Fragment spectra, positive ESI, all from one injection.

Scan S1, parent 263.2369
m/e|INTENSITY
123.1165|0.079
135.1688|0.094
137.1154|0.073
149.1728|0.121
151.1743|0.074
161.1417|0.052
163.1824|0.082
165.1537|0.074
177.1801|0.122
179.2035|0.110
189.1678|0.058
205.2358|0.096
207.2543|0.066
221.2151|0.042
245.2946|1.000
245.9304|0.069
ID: Ion formula probably C18H31O+. A better scan would help confirm this. Much of the strong signal is not assigned to this ion. Eluted at 22.9 min.

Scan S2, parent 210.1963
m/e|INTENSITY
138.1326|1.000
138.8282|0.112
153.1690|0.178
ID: The ion is C12H24N3+. A better scan would help confirm this. Much of the strong signal is not assigned to this ion. Eluted at 23.1 min.

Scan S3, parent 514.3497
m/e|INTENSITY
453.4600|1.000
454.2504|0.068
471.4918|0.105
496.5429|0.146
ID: Ion formula probably C24H53NO8P+. A better scan would help confirm this. Much of the strong signal is not assigned to this ion. Eluted at 23.0 min.

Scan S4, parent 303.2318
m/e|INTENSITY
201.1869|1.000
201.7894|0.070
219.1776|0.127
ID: The ion is C20H31O2+. A better scan would help confirm this. Eluted at 23.2 min.

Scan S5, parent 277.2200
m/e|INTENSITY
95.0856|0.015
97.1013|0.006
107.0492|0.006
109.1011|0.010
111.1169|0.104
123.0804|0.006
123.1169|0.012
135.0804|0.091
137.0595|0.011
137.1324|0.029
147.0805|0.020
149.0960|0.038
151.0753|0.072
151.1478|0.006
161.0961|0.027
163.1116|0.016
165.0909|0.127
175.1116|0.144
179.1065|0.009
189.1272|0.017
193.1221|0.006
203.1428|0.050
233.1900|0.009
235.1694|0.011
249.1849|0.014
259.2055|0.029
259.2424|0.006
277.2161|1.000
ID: Unassigned. Eluted at 22.8 min.

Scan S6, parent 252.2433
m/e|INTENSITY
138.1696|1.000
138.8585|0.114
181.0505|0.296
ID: The ion is C15H30N3+. A better scan would help confirm this. Much of the strong signal is not assigned to this ion. Eluted at 23.2 min.

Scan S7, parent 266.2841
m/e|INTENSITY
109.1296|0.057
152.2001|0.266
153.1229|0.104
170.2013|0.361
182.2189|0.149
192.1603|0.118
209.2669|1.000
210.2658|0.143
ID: Ion formula probably C18H36N+. Much of the strong signal is not assigned to this ion. Eluted at 22.7 min.

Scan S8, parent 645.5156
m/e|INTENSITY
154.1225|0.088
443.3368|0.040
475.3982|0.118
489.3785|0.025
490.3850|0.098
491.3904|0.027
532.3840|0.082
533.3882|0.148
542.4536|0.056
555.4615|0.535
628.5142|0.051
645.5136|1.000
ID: Reads as inorganic or metal-containing ion. A better scan would help confirm this. Eluted at 22.9 min.

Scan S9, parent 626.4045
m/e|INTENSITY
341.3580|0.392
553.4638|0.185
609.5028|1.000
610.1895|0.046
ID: The ion is C37H56NO7+. A better scan would help confirm this. Much of the strong signal is not assigned to this ion. Eluted at 22.8 min.

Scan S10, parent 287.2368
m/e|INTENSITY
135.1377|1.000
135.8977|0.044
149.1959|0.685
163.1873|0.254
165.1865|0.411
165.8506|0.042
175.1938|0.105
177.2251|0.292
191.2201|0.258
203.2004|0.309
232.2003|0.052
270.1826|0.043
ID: The ion is C20H31O+. A better scan would help confirm this. Much of the strong signal is not assigned to this ion. Eluted at 23.0 min.

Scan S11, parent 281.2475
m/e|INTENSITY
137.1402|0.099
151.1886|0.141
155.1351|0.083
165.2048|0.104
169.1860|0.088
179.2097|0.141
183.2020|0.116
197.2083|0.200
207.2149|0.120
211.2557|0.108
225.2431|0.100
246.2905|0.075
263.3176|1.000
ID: The ion is C18H33O2+. A better scan would help confirm this. Much of the strong signal is not assigned to this ion. Eluted at 23.1 min.

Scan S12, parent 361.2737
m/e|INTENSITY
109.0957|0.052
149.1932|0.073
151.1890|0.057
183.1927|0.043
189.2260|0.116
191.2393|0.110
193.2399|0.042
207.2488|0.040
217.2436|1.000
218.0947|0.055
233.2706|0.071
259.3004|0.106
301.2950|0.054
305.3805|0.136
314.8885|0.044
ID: The ion is C23H37O3+. A better scan would help confirm this. Much of the strong signal is not assigned to this ion. Eluted at 23.1 min.

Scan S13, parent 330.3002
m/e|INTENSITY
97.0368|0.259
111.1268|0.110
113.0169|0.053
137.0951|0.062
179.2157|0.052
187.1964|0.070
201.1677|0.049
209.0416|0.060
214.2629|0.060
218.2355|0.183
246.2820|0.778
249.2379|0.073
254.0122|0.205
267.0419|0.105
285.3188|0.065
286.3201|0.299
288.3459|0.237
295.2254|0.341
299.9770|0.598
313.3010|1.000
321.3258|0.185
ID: The ion is C19H40NO3+. A better scan would help confirm this. Much of the strong signal is not assigned to this ion. Eluted at 23.3 min.

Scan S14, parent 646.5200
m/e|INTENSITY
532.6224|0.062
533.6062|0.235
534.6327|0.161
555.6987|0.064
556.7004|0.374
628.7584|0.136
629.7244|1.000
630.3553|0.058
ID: Reads as inorganic or metal-containing ion. A better scan would help confirm this. Eluted at 22.7 min.

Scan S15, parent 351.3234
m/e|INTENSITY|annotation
127.0727|1.000|
239.1978|0.886|C11H23N6+
351.3230|0.944|precursor
ID: Likely formula C19H38N6 ([M+H]+, ion C19H39N6+). Eluted at 23.0 min.
Possible structures for C19H38N6 [M+H]+ (probability): CC(C)(C)CC(C)(C)Nc1nc(N)nc(NC(C)(C)CC(C)(C)C)n1 (in silico), p=0.16; 2-N,4-N-bis(2-ethylhexyl)-1,3,5-triazine-2,4,6-triamine, CCCCC(CC)CNc1nc(N)nc(NCC(CC)CCCC)n1, p=0.03; none of these, p=0.81

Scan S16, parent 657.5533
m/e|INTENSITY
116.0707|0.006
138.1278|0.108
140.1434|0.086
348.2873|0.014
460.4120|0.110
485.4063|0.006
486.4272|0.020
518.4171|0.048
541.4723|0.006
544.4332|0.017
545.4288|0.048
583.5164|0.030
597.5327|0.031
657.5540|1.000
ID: Reads as inorganic or metal-containing ion. A better scan would help confirm this. Eluted at 22.7 min.

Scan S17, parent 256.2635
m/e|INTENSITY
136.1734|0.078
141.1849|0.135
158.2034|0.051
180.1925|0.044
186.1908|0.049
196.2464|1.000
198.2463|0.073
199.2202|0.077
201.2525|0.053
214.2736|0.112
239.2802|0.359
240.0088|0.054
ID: Ion formula probably C16H34NO+. A better scan would help confirm this. Eluted at 23.2 min.

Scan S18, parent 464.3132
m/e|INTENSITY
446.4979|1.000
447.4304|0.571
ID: The ion is C23H47NO6P+. A better scan would help confirm this. Much of the strong signal is not assigned to this ion. Eluted at 23.2 min.

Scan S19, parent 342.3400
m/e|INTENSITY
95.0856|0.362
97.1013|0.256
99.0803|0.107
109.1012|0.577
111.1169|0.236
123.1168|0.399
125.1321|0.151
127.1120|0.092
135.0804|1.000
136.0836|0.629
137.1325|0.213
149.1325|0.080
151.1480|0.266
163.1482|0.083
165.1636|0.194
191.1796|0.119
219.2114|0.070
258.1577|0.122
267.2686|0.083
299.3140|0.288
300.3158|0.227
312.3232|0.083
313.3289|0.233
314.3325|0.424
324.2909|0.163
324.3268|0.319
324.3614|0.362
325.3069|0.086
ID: Low-mass fragments fit 137.1325 C10H17+, 125.1321 C9H17+, 123.1168 C9H15+, 111.1169 C8H15+, 109.1012 C8H13+, 97.1013 C7H13+, 95.0856 C7H11+. Eluted at 22.9 min.

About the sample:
Organism: Homo sapiens
Mass spectrometer: LTQ Orbitrap Velos
Study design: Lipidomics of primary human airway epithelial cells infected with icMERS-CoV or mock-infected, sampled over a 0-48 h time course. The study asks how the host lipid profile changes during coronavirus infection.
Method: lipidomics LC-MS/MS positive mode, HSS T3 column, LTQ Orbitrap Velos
Treatment: icMERS-CoV infection
Material: primary human airway epithelial cells
Time: 48 h
Project: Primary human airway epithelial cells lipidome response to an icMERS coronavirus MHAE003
